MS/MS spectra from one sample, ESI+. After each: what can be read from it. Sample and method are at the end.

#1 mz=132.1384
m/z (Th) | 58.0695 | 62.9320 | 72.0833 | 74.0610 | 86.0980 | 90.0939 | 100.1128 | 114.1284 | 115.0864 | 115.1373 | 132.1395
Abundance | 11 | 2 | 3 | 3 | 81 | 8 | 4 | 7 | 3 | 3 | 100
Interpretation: Precursor loses C2H6O to 86.0980. Composition C7H18NO+; not identified further. This scan alone may not settle the call. Retention time: 5.1 min.

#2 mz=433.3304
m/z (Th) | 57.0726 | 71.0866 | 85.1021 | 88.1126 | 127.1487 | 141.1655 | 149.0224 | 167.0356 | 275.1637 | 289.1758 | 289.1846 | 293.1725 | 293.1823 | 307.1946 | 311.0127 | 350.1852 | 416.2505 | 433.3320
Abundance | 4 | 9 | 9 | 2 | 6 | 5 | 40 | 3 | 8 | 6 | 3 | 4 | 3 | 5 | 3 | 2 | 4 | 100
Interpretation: Composition C27H45O4+; not identified further. This scan alone may not settle the call. Retention time: 5.0 min.

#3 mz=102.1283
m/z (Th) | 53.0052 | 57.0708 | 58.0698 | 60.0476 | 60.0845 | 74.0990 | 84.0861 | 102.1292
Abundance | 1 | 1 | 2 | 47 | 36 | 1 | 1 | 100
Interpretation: Ion formula probably C6H16N+. Retention time: 4.9 min.

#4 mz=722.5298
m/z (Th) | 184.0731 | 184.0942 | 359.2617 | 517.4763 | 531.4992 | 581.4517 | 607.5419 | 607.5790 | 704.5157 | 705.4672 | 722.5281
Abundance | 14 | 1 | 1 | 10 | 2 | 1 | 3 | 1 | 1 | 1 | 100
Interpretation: Probably PS O-32:0, C38H76NO9P, as [M+H]+. Retention time: 5.2 min.

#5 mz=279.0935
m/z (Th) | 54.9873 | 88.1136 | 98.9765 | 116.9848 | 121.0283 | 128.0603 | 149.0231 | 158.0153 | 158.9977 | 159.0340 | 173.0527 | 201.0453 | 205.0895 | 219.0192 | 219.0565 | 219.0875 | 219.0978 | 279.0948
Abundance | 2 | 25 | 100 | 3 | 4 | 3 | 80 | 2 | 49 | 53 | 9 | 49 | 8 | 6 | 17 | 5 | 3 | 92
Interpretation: Composition C18H16OP+; not identified further. Some main peaks are unassigned, so the spectrum may be mixed. Retention time: 5.2 min.

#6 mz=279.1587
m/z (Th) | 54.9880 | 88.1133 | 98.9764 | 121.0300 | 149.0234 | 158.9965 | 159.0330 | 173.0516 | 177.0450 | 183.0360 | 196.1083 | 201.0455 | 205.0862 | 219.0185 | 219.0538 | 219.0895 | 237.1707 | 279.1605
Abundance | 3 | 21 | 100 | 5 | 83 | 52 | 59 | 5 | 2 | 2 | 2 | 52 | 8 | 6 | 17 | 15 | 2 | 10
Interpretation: Likely calcium adduct ion: CaC10H27N2O4+. Retention time: 5.0 min.

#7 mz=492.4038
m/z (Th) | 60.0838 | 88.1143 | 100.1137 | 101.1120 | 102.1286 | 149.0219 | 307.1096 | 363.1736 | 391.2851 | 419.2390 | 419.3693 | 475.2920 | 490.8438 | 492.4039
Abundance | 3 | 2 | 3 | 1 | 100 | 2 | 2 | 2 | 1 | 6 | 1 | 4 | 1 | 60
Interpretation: Ion formula probably C30H54NO4+. The call may need more than this one scan. Retention time: 4.8 min.

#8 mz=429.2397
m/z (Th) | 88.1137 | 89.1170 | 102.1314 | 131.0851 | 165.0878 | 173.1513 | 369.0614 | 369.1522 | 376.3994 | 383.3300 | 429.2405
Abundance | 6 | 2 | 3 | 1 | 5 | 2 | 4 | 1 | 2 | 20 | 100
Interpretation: Reads as siloxane background ion. This scan alone may not settle the call. Retention time: 5.2 min.

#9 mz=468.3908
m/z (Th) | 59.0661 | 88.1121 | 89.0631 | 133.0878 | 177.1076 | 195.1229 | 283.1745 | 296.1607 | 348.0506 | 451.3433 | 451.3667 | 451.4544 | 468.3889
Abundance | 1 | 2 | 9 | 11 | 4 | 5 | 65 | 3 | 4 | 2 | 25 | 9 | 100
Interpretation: Precursor loses NH3 to 451.3667. Fragments: 451.3667 C24H51O7+, 283.1745 C12H27O7+. [M+NH4]+ of C24H50O7; a weak lead is Hexaethylene glycol monododecyl ether, CCCCCCCCCCCCOCCOCCOCCOCCOCCOCCO or something close to it. Class: Organooxygen compounds. Retention time: 5.2 min.
Chance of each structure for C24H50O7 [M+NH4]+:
- Hexaethylene glycol monododecyl ether, CCCCCCCCCCCCOCCOCCOCCOCCOCCOCCO: 27%
- CCCCCCCCCCC(C)OCCOCCOCCOCCOCCOCCO (in silico): 4%
- CCCCCCCC(CCCC)OCCOCCOCCOCCOCCOCCO: 3%
- not listed: 66%

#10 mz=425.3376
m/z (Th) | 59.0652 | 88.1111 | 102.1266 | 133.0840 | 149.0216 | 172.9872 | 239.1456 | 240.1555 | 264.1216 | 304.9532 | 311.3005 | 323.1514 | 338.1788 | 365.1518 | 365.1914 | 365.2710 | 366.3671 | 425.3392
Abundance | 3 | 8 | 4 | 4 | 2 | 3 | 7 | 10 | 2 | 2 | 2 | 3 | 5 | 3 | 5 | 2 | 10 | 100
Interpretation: Fragments with one fitting formula: 102.1266 C6H16N+, 88.1111 C5H14N+. Formula: undetermined. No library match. Retention time: 5.1 min.

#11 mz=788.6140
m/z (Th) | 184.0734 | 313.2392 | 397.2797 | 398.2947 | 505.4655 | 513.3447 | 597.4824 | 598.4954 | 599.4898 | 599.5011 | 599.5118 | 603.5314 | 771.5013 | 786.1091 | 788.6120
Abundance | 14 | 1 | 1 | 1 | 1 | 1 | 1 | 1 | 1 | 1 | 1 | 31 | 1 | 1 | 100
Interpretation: Main product ions: 603.5314 C39H71O4+, 184.0734 C5H15NO4P+. Tentatively the lipid PC 36:1 (C44H86NO8P, [M+H]+). Retention time: 4.8 min.

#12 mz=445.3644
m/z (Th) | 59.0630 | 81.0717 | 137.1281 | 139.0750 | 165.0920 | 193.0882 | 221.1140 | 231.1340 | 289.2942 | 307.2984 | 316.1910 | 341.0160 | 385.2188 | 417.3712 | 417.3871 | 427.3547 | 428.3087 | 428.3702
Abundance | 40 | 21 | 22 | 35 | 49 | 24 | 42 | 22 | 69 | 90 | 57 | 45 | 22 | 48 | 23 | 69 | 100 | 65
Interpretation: Precursor loses H2O to 427.3547, CO to 417.3712. Ion formula probably C29H49O3+. This scan alone may not settle the call. Retention time: 5.0 min.

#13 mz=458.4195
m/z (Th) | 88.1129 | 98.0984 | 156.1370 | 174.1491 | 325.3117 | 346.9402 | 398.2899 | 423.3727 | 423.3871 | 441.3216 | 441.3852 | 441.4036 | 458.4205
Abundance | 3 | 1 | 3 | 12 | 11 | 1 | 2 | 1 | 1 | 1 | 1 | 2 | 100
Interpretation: Assigned ions: 325.3117 C21H41O2+, 174.1491 C9H20NO2+. Ion formula probably C27H56NO4+. Retention time: 5.2 min.

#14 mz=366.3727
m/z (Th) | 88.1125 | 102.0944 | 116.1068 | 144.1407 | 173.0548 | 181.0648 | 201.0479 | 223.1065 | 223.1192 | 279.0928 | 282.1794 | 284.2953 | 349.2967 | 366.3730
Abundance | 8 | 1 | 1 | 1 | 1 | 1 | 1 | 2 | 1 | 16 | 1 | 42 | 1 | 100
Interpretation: [M+H]+ of C24H47NO; a weak lead is N-cyclohexyloctadecanamide, CCCCCCCCCCCCCCCCCC(=O)NC1CCCCC1 or something close to it. Retention time: 5.1 min.
Chance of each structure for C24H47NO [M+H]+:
- N-cyclohexyloctadecanamide, CCCCCCCCCCCCCCCCCC(=O)NC1CCCCC1: 51%
- amylamine-C19:1, CCCCCCCCC=CCCCCCCCCC(=O)NCCCCC: 5%
- not listed: 44%

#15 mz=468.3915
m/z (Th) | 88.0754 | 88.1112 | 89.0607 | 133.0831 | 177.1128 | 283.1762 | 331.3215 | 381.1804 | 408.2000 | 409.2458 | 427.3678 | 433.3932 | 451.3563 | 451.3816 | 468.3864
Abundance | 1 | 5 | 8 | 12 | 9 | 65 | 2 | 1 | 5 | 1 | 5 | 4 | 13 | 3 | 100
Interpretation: [M+NH4]+ of C24H50O7; a weak lead is Hexaethylene glycol monododecyl ether, CCCCCCCCCCCCOCCOCCOCCOCCOCCOCCO or something close to it. Class: Organooxygen compounds. Retention time: 4.8 min.
Chance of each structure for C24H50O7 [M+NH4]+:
- Hexaethylene glycol monododecyl ether, CCCCCCCCCCCCOCCOCCOCCOCCOCCOCCO: 27%
- CCCCCCCCCCC(C)OCCOCCOCCOCCOCCOCCO (in silico): 4%
- CCCCCCCC(CCCC)OCCOCCOCCOCCOCCOCCO: 3%
- not listed: 66%

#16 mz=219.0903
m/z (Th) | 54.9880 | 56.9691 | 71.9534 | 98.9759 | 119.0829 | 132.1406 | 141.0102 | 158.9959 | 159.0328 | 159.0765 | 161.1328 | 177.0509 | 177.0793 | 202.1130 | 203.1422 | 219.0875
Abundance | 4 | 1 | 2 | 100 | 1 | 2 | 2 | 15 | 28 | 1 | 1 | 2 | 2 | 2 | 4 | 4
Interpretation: Reads as metal adduct ion. Retention time: 5.1 min.

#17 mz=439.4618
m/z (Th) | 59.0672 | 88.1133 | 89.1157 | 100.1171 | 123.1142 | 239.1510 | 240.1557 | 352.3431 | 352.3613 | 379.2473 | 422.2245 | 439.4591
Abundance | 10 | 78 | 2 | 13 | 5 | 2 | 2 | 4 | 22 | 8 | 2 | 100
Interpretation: Composition C28H59N2O+; not identified further. This scan alone may not settle the call. Retention time: 5.4 min.

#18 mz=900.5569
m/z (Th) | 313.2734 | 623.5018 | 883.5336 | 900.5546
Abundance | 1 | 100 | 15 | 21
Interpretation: Precursor loses NH3 to 883.5336. Ion C47H83NO13P+, likely [M+NH4]+ of C47H79O13P; structure open. Class: Glycerophospholipids. Retention time: 5.0 min.

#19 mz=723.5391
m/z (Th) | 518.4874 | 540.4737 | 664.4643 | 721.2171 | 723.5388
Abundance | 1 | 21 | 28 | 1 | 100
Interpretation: Precursor loses C3H9N to 664.4643. Tentatively the lipid SM 34:2;O2 (C39H77N2O6P, [M+Na]+). Retention time: 5.3 min.

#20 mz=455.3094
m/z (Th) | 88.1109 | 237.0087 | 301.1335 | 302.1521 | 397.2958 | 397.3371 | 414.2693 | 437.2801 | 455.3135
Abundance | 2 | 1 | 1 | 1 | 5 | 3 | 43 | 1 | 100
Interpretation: Ion formula probably C27H44NaO4+. Another ion of the same compound would help confirm this. Retention time: 5.2 min.

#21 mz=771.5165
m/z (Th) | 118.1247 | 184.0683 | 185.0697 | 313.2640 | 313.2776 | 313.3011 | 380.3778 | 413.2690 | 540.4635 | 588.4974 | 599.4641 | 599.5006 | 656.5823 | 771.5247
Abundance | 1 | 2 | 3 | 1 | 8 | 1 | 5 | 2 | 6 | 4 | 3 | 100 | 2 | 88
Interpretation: Ion formula probably C42H76O10P+. Retention time: 5.3 min.

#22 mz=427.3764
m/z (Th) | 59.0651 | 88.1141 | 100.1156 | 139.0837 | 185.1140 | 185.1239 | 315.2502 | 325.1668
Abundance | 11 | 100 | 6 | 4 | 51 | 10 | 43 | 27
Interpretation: Composition C26H51O4+; not identified further. This scan alone may not settle the call. Retention time: 5.4 min.

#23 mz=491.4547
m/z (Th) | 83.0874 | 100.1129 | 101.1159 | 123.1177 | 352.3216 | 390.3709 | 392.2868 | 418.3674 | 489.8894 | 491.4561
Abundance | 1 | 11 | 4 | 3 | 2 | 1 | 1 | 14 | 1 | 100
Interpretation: [M+H]+ of C31H58N2O2; a weak lead is CCCCCCCCCCCCCCCCCCC1CC(=O)N(C2CC(C)(C)NC(C)(C)C2)C1=O or something close to it. Retention time: 4.7 min.
Chance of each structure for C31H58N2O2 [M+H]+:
- CCCCCCCCCCCCCCCCCCC1CC(=O)N(C2CC(C)(C)NC(C)(C)C2)C1=O: 70%
- not listed: 30%

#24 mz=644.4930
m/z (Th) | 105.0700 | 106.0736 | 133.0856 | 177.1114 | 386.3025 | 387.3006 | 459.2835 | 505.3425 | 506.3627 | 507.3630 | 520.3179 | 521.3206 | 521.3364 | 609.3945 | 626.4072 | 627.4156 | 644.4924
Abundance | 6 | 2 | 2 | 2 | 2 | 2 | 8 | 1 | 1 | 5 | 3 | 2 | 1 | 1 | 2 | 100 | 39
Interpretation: Ion formula probably C32H70NO11+. This scan alone may not settle the call. Retention time: 4.9 min.

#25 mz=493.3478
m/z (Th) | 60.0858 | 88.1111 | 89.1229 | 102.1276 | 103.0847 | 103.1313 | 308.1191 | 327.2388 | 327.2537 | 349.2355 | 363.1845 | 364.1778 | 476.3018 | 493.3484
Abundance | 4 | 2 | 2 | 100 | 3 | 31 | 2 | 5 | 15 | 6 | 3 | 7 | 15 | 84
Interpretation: Composition C27H50NaO6+; not identified further. Another ion of the same compound would help confirm this. Retention time: 4.9 min.

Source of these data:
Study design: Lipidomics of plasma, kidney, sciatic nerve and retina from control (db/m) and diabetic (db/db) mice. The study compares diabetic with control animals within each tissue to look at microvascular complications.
Sample: run type: pooled QC
Dataset: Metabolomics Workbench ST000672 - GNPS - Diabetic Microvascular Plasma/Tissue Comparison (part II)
